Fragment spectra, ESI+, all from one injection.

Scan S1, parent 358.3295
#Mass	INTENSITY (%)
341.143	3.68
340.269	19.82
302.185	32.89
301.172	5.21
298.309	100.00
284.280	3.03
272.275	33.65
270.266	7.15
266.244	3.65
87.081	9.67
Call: Ion formula probably C21H44NO3+. Eluted at 1400 s.
Peak assignments: 298.309 = C19H40NO+ (loss of C2H4O2); 87.081 = C5H11O+

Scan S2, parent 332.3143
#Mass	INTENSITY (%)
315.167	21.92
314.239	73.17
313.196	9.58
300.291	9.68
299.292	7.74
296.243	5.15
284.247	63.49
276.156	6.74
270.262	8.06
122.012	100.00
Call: Ion formula probably C19H42NO3+. This scan alone may not settle the call. Eluted at 1402 s.

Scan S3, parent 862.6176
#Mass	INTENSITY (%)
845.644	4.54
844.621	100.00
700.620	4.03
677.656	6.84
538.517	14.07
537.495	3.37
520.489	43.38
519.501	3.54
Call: A weak lead: Hex2Cer 34:1;O2, C46H87NO13, [M+H]+. This scan alone may not settle the call. Eluted at 1413 s.
Peak assignments: 844.621 = C46H86NO12+ (loss of H2O); 538.517 = C34H68NO3+

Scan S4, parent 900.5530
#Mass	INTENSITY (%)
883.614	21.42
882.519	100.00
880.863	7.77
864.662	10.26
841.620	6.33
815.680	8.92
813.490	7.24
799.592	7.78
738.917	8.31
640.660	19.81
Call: Ion formula probably C47H83NO13P+. This ion alone may not settle the call. Eluted at 1414 s.
Peak assignments: 813.490 = C43H74O12P+ (loss of C4H9NO)

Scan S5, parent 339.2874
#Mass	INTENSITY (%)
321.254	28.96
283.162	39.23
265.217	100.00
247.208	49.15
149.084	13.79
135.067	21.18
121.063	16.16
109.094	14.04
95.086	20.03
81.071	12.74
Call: The ion is C21H39O3+. This scan alone may not settle the call. Eluted at 1417 s.

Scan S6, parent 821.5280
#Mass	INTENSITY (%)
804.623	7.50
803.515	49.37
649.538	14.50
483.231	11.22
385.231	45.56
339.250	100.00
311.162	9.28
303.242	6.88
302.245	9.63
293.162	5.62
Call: Ion formula probably C46H78O10P+. Eluted at 1418 s.
Peak assignments: 803.515 = C46H76O9P+ (loss of H2O); 483.231 = C21H40O10P+; 339.250 = C20H35O4+

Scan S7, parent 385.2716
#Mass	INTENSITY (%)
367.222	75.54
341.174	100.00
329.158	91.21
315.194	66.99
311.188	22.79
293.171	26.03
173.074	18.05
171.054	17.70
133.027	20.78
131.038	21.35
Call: Ion formula probably C25H37O3+. Much of the strong signal is not assigned to this ion. Eluted at 1420 s.

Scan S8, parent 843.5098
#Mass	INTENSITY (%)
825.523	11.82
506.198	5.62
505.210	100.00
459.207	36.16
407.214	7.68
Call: Ion formula probably C46H77NaO10P+. This scan alone may not settle the call. Eluted at 1424 s.

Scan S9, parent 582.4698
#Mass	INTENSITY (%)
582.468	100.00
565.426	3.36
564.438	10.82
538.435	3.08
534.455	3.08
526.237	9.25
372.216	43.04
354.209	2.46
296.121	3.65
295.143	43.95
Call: Ion formula probably C34H64NO6+. This scan alone may not settle the call. Eluted at 1426 s.

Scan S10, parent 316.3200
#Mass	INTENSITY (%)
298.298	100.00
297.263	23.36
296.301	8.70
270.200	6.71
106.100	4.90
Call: Ion formula probably C19H42NO2+. This scan alone may not settle the call. Eluted at 1430 s.

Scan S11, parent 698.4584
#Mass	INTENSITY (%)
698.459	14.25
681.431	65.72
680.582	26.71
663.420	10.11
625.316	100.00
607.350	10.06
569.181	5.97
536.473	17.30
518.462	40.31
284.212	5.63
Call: Mass differences fit NH3 to 681.431, H2O + NH3 to 663.420. Formula: undetermined. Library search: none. Eluted at 1432 s.

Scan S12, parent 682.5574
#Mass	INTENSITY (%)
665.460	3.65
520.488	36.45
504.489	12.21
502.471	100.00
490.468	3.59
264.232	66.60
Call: Likely the lipid HexCer 34:1;O2 (C40H77NO8, [M+H-H2O]+). This scan alone may not settle the call. Eluted at 1433 s.
Peak assignments: 520.488 = C37H62N+ (loss of C3H14O7); 264.232 = C17H30NO+

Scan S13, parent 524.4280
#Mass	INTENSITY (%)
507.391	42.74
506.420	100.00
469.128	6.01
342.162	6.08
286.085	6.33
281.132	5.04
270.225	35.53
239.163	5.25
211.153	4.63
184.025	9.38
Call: Ion formula probably C31H58NO5+. Eluted at 1434 s.
Peak assignments: 506.420 = C31H56NO4+ (loss of H2O); 239.163 = C14H23O3+

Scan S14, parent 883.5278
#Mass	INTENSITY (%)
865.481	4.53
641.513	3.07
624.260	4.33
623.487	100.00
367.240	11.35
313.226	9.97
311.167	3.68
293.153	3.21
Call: Likely the lipid PI 38:6 (C47H79O13P, [M+H]+). This scan alone may not settle the call. Eluted at 1436 s.

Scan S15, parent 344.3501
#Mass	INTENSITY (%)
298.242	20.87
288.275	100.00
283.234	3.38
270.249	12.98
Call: Ion formula probably C21H46NO2+. This scan alone may not settle the call. Much of the strong signal is not assigned to this ion. Eluted at 1438 s.

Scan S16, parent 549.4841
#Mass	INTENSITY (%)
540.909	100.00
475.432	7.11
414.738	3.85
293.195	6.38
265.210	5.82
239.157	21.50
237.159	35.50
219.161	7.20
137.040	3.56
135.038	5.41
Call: Ion formula probably C35H65O4+. This scan alone may not settle the call. Much of the strong signal is not assigned to this ion. Eluted at 1442 s.

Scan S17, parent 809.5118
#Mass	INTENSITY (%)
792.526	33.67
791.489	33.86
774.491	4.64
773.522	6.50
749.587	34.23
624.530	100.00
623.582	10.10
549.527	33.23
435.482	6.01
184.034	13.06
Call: A weak lead: PI 32:1, C41H77O13P, [M+H]+. This scan alone may not settle the call. Eluted at 1443 s.
Peak assignments: 549.527 = C36H69O3+

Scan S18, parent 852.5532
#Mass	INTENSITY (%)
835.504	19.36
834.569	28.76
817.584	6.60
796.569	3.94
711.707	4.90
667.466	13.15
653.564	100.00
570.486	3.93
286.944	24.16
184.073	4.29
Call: Ion formula probably C43H83NO13P+. This ion alone may not settle the call. Eluted at 1449 s.
Peak assignments: 286.944 = C5H4O12P+

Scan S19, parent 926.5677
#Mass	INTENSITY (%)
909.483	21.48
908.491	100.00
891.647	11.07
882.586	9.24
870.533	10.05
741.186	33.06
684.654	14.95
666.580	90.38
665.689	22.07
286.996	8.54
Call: Ion formula probably C49H85NO13P+. This scan alone may not settle the call. Much of the strong signal is not assigned to this ion. Eluted at 1452 s.

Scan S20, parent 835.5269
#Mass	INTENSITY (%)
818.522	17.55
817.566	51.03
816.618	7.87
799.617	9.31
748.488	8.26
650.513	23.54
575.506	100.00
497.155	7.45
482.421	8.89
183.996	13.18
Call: Likely formula C43H79O13P ([M+H]+, ion C43H80O13P+). Likely class: Glycerophospholipids. Eluted at 1453 s.
Peak assignments: 575.506 = C37H67O4+

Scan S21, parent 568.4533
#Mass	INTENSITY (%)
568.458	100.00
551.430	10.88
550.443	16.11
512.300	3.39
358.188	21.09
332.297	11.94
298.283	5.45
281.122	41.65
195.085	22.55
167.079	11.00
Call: Ion formula probably C33H62NO6+. This scan alone may not settle the call. Eluted at 1458 s.
Peak assignments: 568.458 = C33H62NO6+ (precursor); 551.430 = C33H59O6+ (loss of NH3); 550.443 = C33H60NO5+ (loss of H2O); 332.297 = C22H38NO+; 195.085 = C7H15O6+

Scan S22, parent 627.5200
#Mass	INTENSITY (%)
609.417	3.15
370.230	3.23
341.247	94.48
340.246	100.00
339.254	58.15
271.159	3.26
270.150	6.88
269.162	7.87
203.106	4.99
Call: Ion formula probably C41H69O4+. The selected precursor is its M+2 isotope peak. Eluted at 1468 s.

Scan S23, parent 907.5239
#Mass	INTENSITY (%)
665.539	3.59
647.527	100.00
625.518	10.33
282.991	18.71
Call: Likely formula C47H81O13P ([M+Na]+, ion C47H81NaO13P+). This scan alone may not settle the call. Eluted at 1473 s.

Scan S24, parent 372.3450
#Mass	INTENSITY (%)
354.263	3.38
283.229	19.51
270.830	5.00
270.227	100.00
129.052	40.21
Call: Ion formula probably C22H46NO3+. This scan alone may not settle the call. Much of the strong signal is not assigned to this ion. Eluted at 1478 s.

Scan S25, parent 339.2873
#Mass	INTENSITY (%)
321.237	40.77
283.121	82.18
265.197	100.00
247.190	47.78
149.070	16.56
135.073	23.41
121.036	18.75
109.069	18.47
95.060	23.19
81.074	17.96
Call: Ion formula probably C21H39O3+. This scan alone may not settle the call. Much of the strong signal is not assigned to this ion. Eluted at 1479 s.

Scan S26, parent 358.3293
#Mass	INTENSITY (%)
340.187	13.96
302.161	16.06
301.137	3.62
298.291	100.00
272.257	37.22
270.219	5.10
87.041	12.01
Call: The ion is C21H44NO3+. This scan alone may not settle the call. Eluted at 1481 s.

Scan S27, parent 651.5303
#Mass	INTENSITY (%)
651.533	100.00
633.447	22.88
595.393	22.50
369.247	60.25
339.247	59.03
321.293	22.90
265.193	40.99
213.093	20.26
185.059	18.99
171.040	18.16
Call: Ion formula probably C43H71O4+. This scan alone may not settle the call. Much of the strong signal is not assigned to this ion. Eluted at 1482 s.

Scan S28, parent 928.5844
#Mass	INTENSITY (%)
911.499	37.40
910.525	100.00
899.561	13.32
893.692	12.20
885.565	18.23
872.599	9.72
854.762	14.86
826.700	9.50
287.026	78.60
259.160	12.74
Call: Ion formula probably C49H87NO13P+. This scan alone may not settle the call. Eluted at 1483 s.

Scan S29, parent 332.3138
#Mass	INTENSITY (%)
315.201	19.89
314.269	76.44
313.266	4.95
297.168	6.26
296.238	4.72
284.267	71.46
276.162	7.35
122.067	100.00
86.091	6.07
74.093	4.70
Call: Ion formula probably C19H42NO3+. This scan alone may not settle the call. Eluted at 1484 s.

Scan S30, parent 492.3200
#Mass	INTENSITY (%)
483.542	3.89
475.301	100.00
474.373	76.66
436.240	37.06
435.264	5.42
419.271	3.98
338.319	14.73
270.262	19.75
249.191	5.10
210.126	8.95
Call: Ion formula probably C28H47NO4P+. This ion alone may not settle the call. Eluted at 1486 s.

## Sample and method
Organism: Homo sapiens
Mass spectrometer: LTQ Orbitrap Velos
Study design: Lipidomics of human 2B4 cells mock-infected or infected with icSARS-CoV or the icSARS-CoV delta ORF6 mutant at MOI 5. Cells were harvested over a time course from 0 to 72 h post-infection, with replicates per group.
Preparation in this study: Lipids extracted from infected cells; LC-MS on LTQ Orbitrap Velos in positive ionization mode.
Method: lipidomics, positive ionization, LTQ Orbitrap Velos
Dose: MOI 5
Strain: 2B4
Material: cells
Treatment: icSARS-CoV delta ORF6 mutant infection
Time: 72 h post-infection
Study: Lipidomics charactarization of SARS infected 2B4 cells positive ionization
Keywords: proteomics
